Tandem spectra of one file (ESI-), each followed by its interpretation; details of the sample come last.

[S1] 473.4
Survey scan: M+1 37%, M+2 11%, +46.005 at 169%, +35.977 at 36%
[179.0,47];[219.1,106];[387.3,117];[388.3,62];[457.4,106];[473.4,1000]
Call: Composition C27H53O6-; not identified further. A better scan would help confirm this. Retention time: 642 s.

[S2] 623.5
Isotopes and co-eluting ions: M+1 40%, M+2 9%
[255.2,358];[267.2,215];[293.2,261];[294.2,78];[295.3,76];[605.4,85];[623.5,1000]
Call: Ion C36H63O8-, likely [M-H]- of C36H64O8; structure open. A better scan would help confirm this. Estimated probability 0.83. Retention time: 643 s.

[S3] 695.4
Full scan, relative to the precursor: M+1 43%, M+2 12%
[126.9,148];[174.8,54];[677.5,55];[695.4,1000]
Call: Ion formula probably C40H59N2O8-. A better scan would help confirm this. Retention time: 643 s.

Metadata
Organism or sample type: Asparagopsis taxiformis
MS platform: Bruker timsTOF
Preparation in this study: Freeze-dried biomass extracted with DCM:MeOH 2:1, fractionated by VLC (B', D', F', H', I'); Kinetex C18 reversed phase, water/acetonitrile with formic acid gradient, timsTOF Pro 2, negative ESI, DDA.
Study design: Seasonal survey of the red alga Asparagopsis taxiformis at Mediterranean sites, linking metabolite profiles to season and seawater temperature. Extracts of gametophytes were separated into crude and vacuum liquid chromatography fractions and profiled by LC-MS/MS.
Sample metadata: sampling year: 2023; time: Spring; material: gametophyte thalli; chromatography: Reversed phase; Phenomenex Kinetex C18 (50 x 2.1mm,1.7um)
Project: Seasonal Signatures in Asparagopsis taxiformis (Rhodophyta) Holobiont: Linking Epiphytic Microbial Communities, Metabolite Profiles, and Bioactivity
